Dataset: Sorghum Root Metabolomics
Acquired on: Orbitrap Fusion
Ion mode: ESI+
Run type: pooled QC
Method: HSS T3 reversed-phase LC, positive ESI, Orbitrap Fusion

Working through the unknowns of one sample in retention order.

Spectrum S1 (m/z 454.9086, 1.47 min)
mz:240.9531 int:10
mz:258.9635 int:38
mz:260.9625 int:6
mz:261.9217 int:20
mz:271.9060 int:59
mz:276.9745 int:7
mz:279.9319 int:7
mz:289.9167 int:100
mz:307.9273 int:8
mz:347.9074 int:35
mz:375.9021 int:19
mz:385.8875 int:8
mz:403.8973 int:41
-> Likely inorganic or metal-containing ion. (p = 0.80)

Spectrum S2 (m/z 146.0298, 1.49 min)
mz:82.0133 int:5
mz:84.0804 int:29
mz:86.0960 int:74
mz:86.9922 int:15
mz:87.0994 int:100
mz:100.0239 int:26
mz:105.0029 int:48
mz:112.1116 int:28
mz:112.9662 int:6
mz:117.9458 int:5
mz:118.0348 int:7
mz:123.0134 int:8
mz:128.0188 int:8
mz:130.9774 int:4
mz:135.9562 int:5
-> Mass differences fit CH2O2 to 100.0239. No formula scored well. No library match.

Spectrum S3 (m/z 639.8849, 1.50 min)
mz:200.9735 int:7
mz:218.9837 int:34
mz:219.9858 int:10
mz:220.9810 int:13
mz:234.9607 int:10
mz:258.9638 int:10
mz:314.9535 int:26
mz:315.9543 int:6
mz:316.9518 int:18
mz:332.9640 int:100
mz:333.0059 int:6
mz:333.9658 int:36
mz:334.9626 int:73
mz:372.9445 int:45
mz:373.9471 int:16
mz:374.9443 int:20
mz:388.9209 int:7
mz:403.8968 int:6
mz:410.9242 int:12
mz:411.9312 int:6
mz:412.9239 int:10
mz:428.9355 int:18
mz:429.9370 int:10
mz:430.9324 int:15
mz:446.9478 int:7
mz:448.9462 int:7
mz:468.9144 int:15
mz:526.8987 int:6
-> Likely inorganic or metal-containing ion. (p = 0.80)

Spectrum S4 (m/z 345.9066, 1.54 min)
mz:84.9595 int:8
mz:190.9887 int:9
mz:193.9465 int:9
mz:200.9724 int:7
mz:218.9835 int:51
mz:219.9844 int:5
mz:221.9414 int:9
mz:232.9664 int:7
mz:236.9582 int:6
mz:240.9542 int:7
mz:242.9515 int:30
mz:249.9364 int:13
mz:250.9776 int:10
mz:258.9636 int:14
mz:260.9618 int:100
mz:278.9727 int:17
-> Likely inorganic or metal-containing ion. (p = 0.80)

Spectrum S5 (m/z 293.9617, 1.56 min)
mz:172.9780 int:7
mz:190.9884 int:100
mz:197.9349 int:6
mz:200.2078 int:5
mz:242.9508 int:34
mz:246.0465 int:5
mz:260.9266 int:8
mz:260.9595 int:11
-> Likely inorganic or metal-containing ion. (p = 0.80)

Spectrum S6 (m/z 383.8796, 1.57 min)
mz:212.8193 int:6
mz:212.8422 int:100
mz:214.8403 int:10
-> Likely inorganic or metal-containing ion. (p = 0.65)

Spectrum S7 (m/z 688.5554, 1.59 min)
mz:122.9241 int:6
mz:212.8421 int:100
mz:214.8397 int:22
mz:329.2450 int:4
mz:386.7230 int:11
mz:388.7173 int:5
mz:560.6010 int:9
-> Likely inorganic or metal-containing ion. (p = 0.65)

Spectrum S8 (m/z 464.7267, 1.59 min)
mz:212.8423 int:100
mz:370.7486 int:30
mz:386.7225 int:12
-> Likely inorganic or metal-containing ion. (p = 0.80)

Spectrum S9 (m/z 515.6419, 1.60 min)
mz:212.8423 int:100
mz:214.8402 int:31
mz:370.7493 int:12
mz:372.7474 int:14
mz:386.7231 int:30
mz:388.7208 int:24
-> Likely inorganic or metal-containing ion. (p = 0.80)

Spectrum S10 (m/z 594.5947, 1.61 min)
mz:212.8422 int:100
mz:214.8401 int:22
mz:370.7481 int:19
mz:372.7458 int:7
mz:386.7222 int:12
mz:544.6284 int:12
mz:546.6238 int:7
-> Likely inorganic or metal-containing ion. (p = 0.80)

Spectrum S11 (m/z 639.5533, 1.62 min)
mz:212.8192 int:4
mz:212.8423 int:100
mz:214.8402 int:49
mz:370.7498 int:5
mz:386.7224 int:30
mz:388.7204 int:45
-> Likely inorganic or metal-containing ion. (p = 0.80)

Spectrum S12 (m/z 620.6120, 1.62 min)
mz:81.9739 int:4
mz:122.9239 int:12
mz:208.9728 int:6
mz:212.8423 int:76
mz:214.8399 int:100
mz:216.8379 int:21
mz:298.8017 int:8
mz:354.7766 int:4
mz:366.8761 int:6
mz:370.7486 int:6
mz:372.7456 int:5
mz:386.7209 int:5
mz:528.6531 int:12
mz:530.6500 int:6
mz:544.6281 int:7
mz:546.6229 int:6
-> Likely inorganic or metal-containing ion. (p = 0.80)

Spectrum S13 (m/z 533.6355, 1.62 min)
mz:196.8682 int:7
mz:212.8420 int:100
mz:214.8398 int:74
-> Likely inorganic or metal-containing ion. (p = 0.80)

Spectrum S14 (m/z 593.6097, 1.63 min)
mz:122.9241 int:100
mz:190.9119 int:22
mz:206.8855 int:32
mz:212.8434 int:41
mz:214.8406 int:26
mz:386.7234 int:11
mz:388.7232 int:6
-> Likely inorganic or metal-containing ion. (p = 0.65)

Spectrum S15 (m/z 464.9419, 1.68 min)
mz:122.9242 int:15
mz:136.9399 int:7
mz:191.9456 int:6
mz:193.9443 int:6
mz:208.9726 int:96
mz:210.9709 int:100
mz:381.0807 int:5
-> Likely inorganic or metal-containing ion. (p = 0.65)

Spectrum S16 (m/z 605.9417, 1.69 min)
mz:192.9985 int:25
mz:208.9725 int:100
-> Likely inorganic or metal-containing ion. (p = 0.80)

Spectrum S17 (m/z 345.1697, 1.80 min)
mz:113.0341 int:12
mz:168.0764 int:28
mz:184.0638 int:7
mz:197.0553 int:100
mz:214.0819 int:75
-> By mass alone: 168.0764 C7H10N3O2+, 113.0341 C4H5N2O2+. No formula scored well. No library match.

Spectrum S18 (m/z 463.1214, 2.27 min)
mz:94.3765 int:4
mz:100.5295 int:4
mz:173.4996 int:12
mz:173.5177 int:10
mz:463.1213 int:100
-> Ion formula C17H28KO12+; adduct and structure open. This ion alone may not settle the call.

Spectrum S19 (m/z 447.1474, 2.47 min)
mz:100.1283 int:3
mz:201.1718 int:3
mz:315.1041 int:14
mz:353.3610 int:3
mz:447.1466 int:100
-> Best ion formula, uncertain: C17H28NaO12+. (p = 0.75).
Assigned peaks: 315.1041 C12H20NaO8+; 447.1466 C17H28NaO12+ (precursor)
